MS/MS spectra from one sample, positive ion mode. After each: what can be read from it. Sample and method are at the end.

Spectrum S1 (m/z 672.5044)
95.0857, 9 <C7H11+>
109.1001, 12
119.0857, 19 <C9H11+>
121.1007, 9
131.0861, 7 <C10H11+>
171.1026, 7
177.1272, 7 <C12H17O+>
221.1547, 8 <C14H21O2+>
227.1267, 15 <C12H19O4+>
229.1426, 8 <C12H21O4+>
239.2356, 12 <C16H31O+>
267.1589, 7 <C15H23O4+>
273.1833, 13
279.1578, 7 <C16H23O4+>
295.1895, 11 <C17H27O4+>
297.1691, 10 <C16H25O5+>
313.2731, 100 <C19H37O3+>
314.2755, 10
347.2202, 7 <C21H31O4+>
467.3708, 24 <C28H51O5+>
507.4042, 51 <C31H55O5+>
508.4077, 9
Call: Likely formula C37H66O9 ([M+NH4]+, ion C37H70NO9+). (p = 0.80). RT = 834 s

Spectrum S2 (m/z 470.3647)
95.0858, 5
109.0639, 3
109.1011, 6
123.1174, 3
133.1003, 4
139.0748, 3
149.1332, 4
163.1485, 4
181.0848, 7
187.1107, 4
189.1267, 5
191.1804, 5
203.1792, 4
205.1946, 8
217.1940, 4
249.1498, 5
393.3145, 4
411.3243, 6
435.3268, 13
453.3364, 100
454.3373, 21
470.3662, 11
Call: Neutral losses: NH3 to 453.3364, H2O + NH3 to 435.3268. Ranked ion formulas (unconfirmed): C30H48NO3+ (87% of fragment height). Under C30H48NO3+: main product ions: 453.3364 C30H45O3+, 435.3268 C30H43O2+, 411.3243 C28H43O2+, 393.3145 C28H41O+, 249.1498 C15H21O3+, 205.1946 C15H25+, 191.1804 C14H23+, 189.1267 C13H17O+, 187.1107 C13H15O+, 109.1011 C8H13+, 95.0858 C7H11+. RT = 836 s

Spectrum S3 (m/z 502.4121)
109.1011, 4
155.1069, 6 <C9H15O2+>
173.1177, 3
229.1439, 100 <C12H21O4+>
230.1466, 8
313.2740, 74 <C19H37O3+>
314.2767, 11
467.3741, 60 <C28H51O5+ (H2O + NH3 lost)>
468.3765, 13
485.3826, 3
502.4102, 8 <precursor>
Call: Ion formula probably C28H56NO6+. RT = 837 s

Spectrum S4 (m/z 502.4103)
109.1005, 6 <C8H13+>
155.1052, 6
173.1205, 3
177.0584, 3
229.1429, 90 <C12H21O4+>
230.1466, 7
313.2730, 67 <C19H37O3+>
314.2794, 9
339.3200, 2
340.3316, 3
341.3164, 3
425.3420, 2
443.3831, 2
444.3630, 2
455.3551, 2
467.3723, 100 <C28H51O5+ (H2O + NH3 lost)>
467.4396, 5
468.3749, 24
485.3735, 10
Call: Ion formula probably C28H56NO6+. RT = 843 s

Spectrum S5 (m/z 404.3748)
71.0866, 3
81.0702, 4
83.0854, 3
85.1011, 6 <C6H13+>
95.0858, 8 <C7H11+>
97.1016, 7 <C7H13+>
99.1174, 2
109.1009, 7 <C8H13+>
111.1172, 5 <C8H15+>
113.1323, 2
123.1171, 7
125.1321, 5 <C9H17+>
137.1322, 6 <C10H17+>
151.1476, 3
277.2885, 8 <C20H37+>
295.2995, 66 <C20H39O+>
296.3018, 10
313.3095, 8 <C20H41O2+ (C3H9NO2 lost)>
369.3365, 100 <C23H45O3+ (H2O + NH3 lost)>
370.3393, 18
387.3466, 24 <C23H47O4+ (NH3 lost)>
388.3505, 5
Call: A weak lead: MG 20:0, C23H46O4, [M+NH4]+. (p = 0.50). RT = 847 s

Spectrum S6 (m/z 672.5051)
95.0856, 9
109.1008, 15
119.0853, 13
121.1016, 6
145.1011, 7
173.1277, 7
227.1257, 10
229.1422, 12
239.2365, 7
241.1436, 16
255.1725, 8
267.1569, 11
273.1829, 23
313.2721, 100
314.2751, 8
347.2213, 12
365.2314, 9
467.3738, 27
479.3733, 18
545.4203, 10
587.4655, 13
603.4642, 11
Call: By mass alone: 145.1011 C11H13+, 119.0853 C9H11+, 109.1008 C8H13+, 95.0856 C7H11+. RT = 848 s

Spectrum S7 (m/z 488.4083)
95.0847, 7 <C7H11+>
109.1006, 7 <C8H13+>
165.1273, 5 <C11H17O+>
177.0542, 5 <C10H9O3+>
177.1643, 5 <C13H21+>
181.1211, 7
191.1804, 9 <C14H23+>
203.1805, 6 <C15H23+>
205.1977, 5
217.1916, 6
235.1692, 7 <C15H23O2+>
247.1710, 5
259.2051, 10 <C18H27O+>
421.3456, 34 <C30H45O+ (CH9NO2 lost)>
422.3520, 7
439.3562, 5 <C30H47O2+ (CH7NO lost)>
441.3720, 13 <C30H49O2+ (CH5NO lost)>
442.3715, 9
453.3724, 100 <C31H49O2+ (H2O + NH3 lost)>
454.3716, 18
470.3633, 5
471.3441, 25
Call: Likely formula C31H50O3 ([M+NH4]+, ion C31H54NO3+). A better scan would help confirm this. (p = 0.88). RT = 849 s

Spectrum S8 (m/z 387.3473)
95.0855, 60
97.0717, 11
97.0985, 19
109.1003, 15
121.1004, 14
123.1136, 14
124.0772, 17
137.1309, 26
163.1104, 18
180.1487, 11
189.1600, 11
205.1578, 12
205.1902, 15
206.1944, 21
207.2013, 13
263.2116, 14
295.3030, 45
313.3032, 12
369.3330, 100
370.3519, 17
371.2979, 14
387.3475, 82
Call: Ion formula C23H47O4+; adduct and structure open. RT = 850 s

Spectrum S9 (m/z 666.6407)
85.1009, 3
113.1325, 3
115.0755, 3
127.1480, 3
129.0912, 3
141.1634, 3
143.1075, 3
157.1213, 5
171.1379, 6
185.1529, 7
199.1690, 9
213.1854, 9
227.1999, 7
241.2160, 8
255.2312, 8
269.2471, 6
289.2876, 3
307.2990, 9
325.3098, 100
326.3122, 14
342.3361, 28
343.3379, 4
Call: Ranked ion formulas (unconfirmed): C42H84NO4+ (86% of fragment height). Under C42H84NO4+: fragments: 342.3361 C21H44NO2+, 325.3098 C21H41O2+, 307.2990 C21H39O+, 269.2471 C17H33O2+, 255.2312 C16H31O2+, 241.2160 C15H29O2+, 227.1999 C14H27O2+, 213.1854 C13H25O2+, 199.1690 C12H23O2+, 185.1529 C11H21O2+, 171.1379 C10H19O2+, 157.1213 C9H17O2+. RT = 852 s

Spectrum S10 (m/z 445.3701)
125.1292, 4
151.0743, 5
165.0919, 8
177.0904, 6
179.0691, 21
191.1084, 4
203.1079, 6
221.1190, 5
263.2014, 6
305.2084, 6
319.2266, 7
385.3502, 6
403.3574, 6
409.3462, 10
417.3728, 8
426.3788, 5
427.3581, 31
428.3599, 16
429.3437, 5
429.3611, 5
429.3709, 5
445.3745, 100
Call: Neutral losses: H2O to 427.3581, C2H2O to 403.3574. RT = 857 s

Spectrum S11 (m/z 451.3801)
97.0295, 2
125.0599, 7 <C7H9O2+>
155.0699, 3
166.0862, 13
167.0705, 36 <C9H11O3+>
173.1338, 2
189.1265, 3
363.3252, 24 <C24H43O2+ (C4H8O2 lost)>
364.3289, 4
415.3534, 3
432.3841, 17
433.3687, 100 <C28H49O3+ (H2O lost)>
434.3708, 22
451.3764, 4 <precursor>
Call: Likely formula C28H50O4 ([M+H]+, ion C28H51O4+). (p = 0.79). RT = 861 s

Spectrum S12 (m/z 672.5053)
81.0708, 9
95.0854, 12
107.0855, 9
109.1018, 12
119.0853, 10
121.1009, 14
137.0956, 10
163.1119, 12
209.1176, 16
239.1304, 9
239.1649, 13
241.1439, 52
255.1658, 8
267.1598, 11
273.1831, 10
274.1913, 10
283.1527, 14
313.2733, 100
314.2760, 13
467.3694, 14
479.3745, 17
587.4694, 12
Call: Ranked ion formulas (unconfirmed): C37H70NO9+ (83% of fragment height). Under C37H70NO9+: assigned ions: 479.3745 C29H51O5+, 313.2733 C19H37O3+, 283.1527 C15H23O5+, 267.1598 C15H23O4+, 241.1439 C13H21O4+, 239.1649 C14H23O3+, 209.1176 C12H17O3+, 163.1119 C11H15O+, 137.0956 C9H13O+, 119.0853 C9H11+, 109.1018 C8H13+, 107.0855 C8H11+, 95.0854 C7H11+, 81.0708 C6H9+. RT = 864 s

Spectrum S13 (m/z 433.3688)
97.0292, 4 <C5H5O2+>
123.1183, 1
125.0597, 4 <C7H9O2+>
155.0693, 2 <C8H11O3+>
163.1456, 1
167.0706, 38 <C9H11O3+>
167.1022, 3
168.0735, 2
317.3203, 2 <C23H41+>
335.3299, 10 <C23H43O+ (C5H6O2 lost)>
336.3343, 3
363.3234, 3
379.3384, 2
391.3605, 2
397.3463, 6 <C28H45O+ (2 H2O lost)>
398.3526, 2
399.3520, 2
415.3557, 21 <C28H47O2+ (H2O lost)>
416.3613, 12
417.3293, 2
417.3599, 3
433.3671, 100 <precursor>
Call: Ion formula probably C28H49O3+. (p = 0.55). RT = 872 s.
Possible structures for C28H48O3 [M+H]+ (probability): Cc1c(C)c2c(c(O)c1O)CCC(C)(CCCC(C)CCCC(C)CCCC(C)C)O2 (0.12) | CC1=C(C)C2(O)OC(C)(CCCC(C)CCCC(C)CCCC(C)C)CCC2=CC1=O (0.04) | COc1cc2c(c(C)c1O)OC(C)(CCCC(C)CCCC(C)CCCC(C)C)CC2 (0.03) | none of these (0.81)

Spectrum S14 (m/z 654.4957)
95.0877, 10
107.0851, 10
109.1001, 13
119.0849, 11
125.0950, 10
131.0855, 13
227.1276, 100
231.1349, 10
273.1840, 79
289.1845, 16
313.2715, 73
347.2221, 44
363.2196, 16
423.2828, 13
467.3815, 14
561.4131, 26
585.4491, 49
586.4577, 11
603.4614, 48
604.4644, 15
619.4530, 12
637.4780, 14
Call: Ion formula probably C37H68NO8+. A better scan would help confirm this. RT = 873 s

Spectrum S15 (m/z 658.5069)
95.0850, 6 <C7H11+>
105.0704, 6 <C8H9+>
109.1004, 16 <C8H13+>
121.1010, 10
123.1162, 7
135.1166, 8
147.1171, 15
163.1500, 7
165.1273, 16 <C11H17O+>
183.1025, 8 <C10H15O3+>
189.1637, 19 <C14H21+>
191.1796, 7 <C14H23+>
203.1786, 8 <C15H23+>
313.2726, 18 <C19H37O3+>
314.2753, 6
403.3353, 6
421.3472, 21 <C30H45O+>
439.3566, 31 <C30H47O2+>
455.3523, 100 <C30H47O3+>
456.3541, 15
473.3623, 16 <C30H49O4+>
607.4711, 19
Call: Likely formula C40H64O6 ([M+NH4]+, ion C40H68NO6+). Likely class: Prenol lipids. (p = 0.82). RT = 874 s

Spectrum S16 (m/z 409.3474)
83.0856, 46 <C6H11+>
97.1016, 14 <C7H13+>
109.1001, 6
133.1036, 6
139.1475, 18 <C10H19+>
147.1187, 10
157.0996, 11
159.1157, 15
161.1323, 7
173.1295, 14
175.1106, 12
187.1475, 6 <C14H19+>
199.1500, 7
251.1777, 7
253.1931, 13
269.1874, 8
293.2235, 8
307.2402, 10
381.3504, 10 <C28H45+ (CO lost)>
391.3349, 54 <C29H43+ (H2O lost)>
392.3382, 10
409.3455, 100 <precursor>
Call: Ion formula probably C29H45O+. Possibly formed in the source. (p = 0.73). RT = 877 s

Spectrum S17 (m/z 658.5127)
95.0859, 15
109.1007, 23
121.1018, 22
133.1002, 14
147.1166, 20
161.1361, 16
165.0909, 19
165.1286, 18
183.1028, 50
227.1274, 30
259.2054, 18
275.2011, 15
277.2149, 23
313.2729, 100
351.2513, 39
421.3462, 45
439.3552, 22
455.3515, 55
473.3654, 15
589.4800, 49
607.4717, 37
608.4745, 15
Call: By mass alone: 109.1007 C8H13+, 95.0859 C7H11+. RT = 879 s

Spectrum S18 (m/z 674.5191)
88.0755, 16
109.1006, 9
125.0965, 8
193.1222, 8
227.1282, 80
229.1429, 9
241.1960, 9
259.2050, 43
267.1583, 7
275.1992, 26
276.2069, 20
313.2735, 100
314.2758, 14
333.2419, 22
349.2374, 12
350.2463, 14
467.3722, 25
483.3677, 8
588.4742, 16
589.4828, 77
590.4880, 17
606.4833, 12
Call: By mass alone: 125.0965 C8H13O+, 109.1006 C8H13+, 88.0755 C4H10NO+. Ranked ion formulas (unconfirmed): C37H72NO9+ (96% of fragment height). RT = 880 s

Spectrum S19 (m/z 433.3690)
71.0851, 1
95.0836, 1
97.0294, 5
99.0440, 2 <C5H7O2+>
109.0993, 2
111.1160, 1
119.0859, 2
125.0575, 4
135.0825, 2
139.0779, 1
149.1367, 1
163.1472, 1
167.0700, 44 <C9H11O3+>
168.0724, 3
317.3162, 3
335.3295, 33 <C23H43O+ (C5H6O2 lost)>
336.3315, 4
363.3246, 5 <C24H43O2+ (C4H6O lost)>
397.3467, 1
415.3577, 5 <C28H47O2+ (H2O lost)>
416.3592, 4
433.3678, 100 <precursor>
Call: Ion formula probably C28H49O3+. A better scan would help confirm this. (p = 0.71). RT = 887 s

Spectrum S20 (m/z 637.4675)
81.0700, 10 <C6H9+>
93.0709, 12
109.0659, 20
109.1015, 18 <C8H13+>
119.0836, 10
121.1024, 10
135.0823, 10
137.0959, 33 <C9H13O+>
147.0816, 10
161.0972, 12
177.0555, 40 <C10H9O3+>
178.0586, 22
273.1853, 25 <C18H25O2+>
289.1796, 11 <C18H25O3+>
290.1881, 36 <C18H26O3+•>
307.1891, 26 <C18H27O4+>
313.2740, 100 <C19H37O3+>
335.1939, 21
347.2195, 20
381.2278, 77 <C21H33O6+>
619.4576, 94 <C37H63O7+ (H2O lost)>
620.4605, 26
Call: Ion formula probably C37H65O8+. RT = 891 s

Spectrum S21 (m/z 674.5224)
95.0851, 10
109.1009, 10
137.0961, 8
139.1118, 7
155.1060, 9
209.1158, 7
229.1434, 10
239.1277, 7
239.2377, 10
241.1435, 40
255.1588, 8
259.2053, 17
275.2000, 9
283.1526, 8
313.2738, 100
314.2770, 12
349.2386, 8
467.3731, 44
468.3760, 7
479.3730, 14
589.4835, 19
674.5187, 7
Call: By mass alone: 139.1118 C9H15O+, 137.0961 C9H13O+, 109.1009 C8H13+, 95.0851 C7H11+. RT = 892 s

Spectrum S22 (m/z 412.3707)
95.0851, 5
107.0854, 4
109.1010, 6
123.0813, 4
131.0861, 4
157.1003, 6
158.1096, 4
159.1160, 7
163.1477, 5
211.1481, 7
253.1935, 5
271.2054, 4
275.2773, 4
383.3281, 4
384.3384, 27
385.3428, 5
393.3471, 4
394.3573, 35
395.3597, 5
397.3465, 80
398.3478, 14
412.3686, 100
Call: Neutral losses: C2H4 to 384.3384. By mass alone: 159.1160 C12H15+, 157.1003 C12H13+, 109.1010 C8H13+, 95.0851 C7H11+. RT = 892 s

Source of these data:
Source given for the study: eudicotyledons
Acquired on: Maxis II q-TOF
Preparation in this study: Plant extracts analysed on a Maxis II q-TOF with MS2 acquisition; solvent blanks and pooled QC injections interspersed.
Dataset: Various plant parts
